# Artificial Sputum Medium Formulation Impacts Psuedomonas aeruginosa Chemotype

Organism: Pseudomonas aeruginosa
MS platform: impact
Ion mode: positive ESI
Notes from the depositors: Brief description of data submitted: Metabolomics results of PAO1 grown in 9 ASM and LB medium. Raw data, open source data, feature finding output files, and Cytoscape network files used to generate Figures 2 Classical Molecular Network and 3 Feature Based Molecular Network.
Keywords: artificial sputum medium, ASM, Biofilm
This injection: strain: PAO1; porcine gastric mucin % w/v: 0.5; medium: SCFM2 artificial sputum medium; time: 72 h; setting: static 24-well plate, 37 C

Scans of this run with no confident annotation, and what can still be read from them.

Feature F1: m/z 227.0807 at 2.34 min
117.0819 ... 5
125.0702 ... 4
128.0715 ... 7
145.0038 ... 8
152.0536 ... 4
156.0675 ... 14 [C10H8N2+•]
184.0618 ... 32 [C11H8N2O+•]
185.0679 ... 6
197.0716 ... 5
199.0865 ... 9 [C12H11N2O+ (CO lost)]
200.0912 ... 5
212.0579 ... 100 [C12H8N2O2+•]
213.0606 ... 16
227.0805 ... 84 [C13H11N2O2+ (precursor)]
Assignment: Likely formula C13H10N2O2 ([M+H]+, ion C13H11N2O2+). This scan alone may not settle the call. (p = 0.77).
Candidates for C13H10N2O2 [M+H]+, with the chance of each: C[n+]1c2cc(O)ccc2nc2c([O-])cccc21 (in silico), p=10%; C[n+]1c2cccc([O-])c2nc2c(O)cccc21 (in silico), p=3%; not listed, p=87%

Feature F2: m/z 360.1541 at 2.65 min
120.0819 ... 8
136.0755 ... 9 [C8H10NO+]
149.0737 ... 7
159.0916 ... 8 [C10H11N2+]
187.0849 ... 35 [C11H11N2O+]
200.0574 ... 10 [C11H8N2O2+•]
213.1235 ... 8 [C10H17N2O3+]
215.0800 ... 100 [C12H11N2O2+]
216.0842 ... 29
231.0791 ... 7 [C17H11O+]
243.0759 ... 16 [C13H11N2O3+]
247.1111 ... 7
263.1357 ... 10
314.0959 ... 8
Assignment: Best ion formula, uncertain: C18H22N3O5+. (p = 0.58)

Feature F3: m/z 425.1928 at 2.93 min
116.0704 ... 40 [C5H10NO2+]
120.0813 ... 16 [C8H10N+]
128.1053 ... 6
129.1077 ... 5
134.0957 ... 23 [C9H12N+]
144.0784 ... 6
146.0629 ... 8
162.0913 ... 100 [C10H12NO+]
198.0928 ... 5
263.1401 ... 15
264.1292 ... 12
305.1482 ... 28 [C16H21N2O4+]
306.1530 ... 9
341.1493 ... 6 [C19H21N2O4+ (CH8O4 lost)]
Assignment: Best ion formula, uncertain: C20H29N2O8+. This scan alone may not settle the call. (p = 0.64)

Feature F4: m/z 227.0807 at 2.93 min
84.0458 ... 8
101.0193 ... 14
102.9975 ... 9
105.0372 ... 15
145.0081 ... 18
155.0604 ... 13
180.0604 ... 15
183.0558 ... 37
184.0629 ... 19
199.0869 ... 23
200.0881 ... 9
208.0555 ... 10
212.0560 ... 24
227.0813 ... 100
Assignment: Likely formula C13H10N2O2 ([M+H]+, ion C13H11N2O2+).

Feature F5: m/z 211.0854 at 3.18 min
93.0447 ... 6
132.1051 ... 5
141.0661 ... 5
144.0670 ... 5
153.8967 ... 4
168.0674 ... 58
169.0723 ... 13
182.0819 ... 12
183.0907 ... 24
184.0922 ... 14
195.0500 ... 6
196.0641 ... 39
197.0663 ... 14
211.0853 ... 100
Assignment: Ion formula C13H11N2O+; adduct and structure open. This scan alone may not settle the call.

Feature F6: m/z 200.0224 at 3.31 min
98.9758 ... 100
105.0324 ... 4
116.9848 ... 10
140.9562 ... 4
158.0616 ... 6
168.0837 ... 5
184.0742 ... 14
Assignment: Probably not a sample metabolite as such: calcium adduct ion, CaC6H10NO4+. (p = 0.62)

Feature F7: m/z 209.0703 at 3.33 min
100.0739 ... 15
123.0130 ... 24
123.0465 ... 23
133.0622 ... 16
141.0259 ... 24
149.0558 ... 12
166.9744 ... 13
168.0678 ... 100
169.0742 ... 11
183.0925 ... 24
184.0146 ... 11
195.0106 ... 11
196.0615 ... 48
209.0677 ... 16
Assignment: Best ion formula, uncertain: C13H9N2O+. Much of the strong signal is not assigned to this ion.

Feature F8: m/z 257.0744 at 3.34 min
111.9826 ... 7
114.9468 ... 6
132.9585 ... 18
132.9727 ... 6
142.9527 ... 12
155.9736 ... 12
173.9610 ... 6
196.0627 ... 11 [C12H8N2O+•]
197.0671 ... 6
209.0706 ... 100 [C13H9N2O+ (CH4S lost)]
210.0733 ... 11
241.0414 ... 21 [C13H9N2OS+ (CH4 lost)]
242.0501 ... 9
257.0743 ... 26 [C14H13N2OS+ (precursor)]
Assignment: Likely formula C14H12N2OS ([M+H]+, ion C14H13N2OS+). This scan alone may not settle the call. (p = 0.87)

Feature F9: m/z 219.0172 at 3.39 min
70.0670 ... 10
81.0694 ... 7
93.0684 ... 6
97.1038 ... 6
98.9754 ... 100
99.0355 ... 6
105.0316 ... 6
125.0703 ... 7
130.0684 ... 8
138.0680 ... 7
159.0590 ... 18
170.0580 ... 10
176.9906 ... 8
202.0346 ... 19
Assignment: Likely inorganic or metal-containing ion. This scan alone may not settle the call. (p = 0.78)

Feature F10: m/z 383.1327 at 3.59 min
195.0917 ... 18 [C13H11N2+]
198.0795 ... 36
211.0865 ... 100 [C13H11N2O+]
212.0921 ... 22
213.1054 ... 16
223.0856 ... 14 [C14H11N2O+]
238.1021 ... 12
255.1210 ... 19
264.0817 ... 12
319.1194 ... 90 [C18H15N4O2+ (CH2O2 + H2O lost)]
320.1220 ... 20
365.1218 ... 71 [C19H17N4O4+ (H2O lost)]
366.1263 ... 24
383.1325 ... 23 [C19H19N4O5+ (precursor)]
Assignment: Best ion formula, uncertain: C19H19N4O5+. (p = 0.65)

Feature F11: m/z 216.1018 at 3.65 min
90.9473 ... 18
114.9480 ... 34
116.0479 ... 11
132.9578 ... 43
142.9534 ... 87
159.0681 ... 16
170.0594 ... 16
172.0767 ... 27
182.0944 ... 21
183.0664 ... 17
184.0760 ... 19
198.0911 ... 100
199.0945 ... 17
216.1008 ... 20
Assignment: Best ion formula, uncertain: C13H14NO2+. This scan alone may not settle the call. Much of the strong signal is not assigned to this ion.

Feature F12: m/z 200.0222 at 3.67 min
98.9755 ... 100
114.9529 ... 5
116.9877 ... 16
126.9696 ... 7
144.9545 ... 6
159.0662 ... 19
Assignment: Likely inorganic or metal-containing ion. (p = 0.80)

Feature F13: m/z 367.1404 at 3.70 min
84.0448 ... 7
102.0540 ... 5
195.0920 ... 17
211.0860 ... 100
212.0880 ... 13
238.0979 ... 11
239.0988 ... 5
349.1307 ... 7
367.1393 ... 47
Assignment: Precursor loses C5H7NO3 to 238.0979. Small ions: 84.0448 C4H6NO+.

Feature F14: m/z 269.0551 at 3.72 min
152.0480 ... 6 [C11H6N+]
179.0600 ... 100 [C12H7N2+ (C2H2O4 lost)]
180.0640 ... 9
194.0469 ... 4
207.0527 ... 5
223.0500 ... 16 [C13H7N2O2+ (CH2O2 lost)]
251.0448 ... 58
252.0481 ... 9
269.0514 ... 4
Assignment: [M+H]+ of C14H8N2O4, probably Phenazine-1,6-dicarboxylic acid, O=C(O)c1cccc2nc3c(C(=O)O)cccc3nc12. Class: Diazanaphthalenes. (p = 0.79).
Candidates for C14H8N2O4 [M+H]+, with the chance of each: Phenazine-1,6-dicarboxylic acid, O=C(O)c1cccc2nc3c(C(=O)O)cccc3nc12, p=79%; not listed, p=21%

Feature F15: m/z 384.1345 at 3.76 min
156.9576 ... 3
199.0411 ... 3
207.1178 ... 3
211.0856 ... 88 [C13H11N2O+]
212.0888 ... 12
215.1363 ... 3
223.0852 ... 100 [C14H11N2O+]
224.0880 ... 10
250.0598 ... 4
351.1000 ... 5
366.1209 ... 22 [C23H16N3O2+ (H2O lost)]
367.1288 ... 4
371.1163 ... 4
384.1337 ... 23 [C23H18N3O3+ (precursor)]
Assignment: Best ion formula, uncertain: C23H18N3O3+. This scan alone may not settle the call. (p = 0.53)
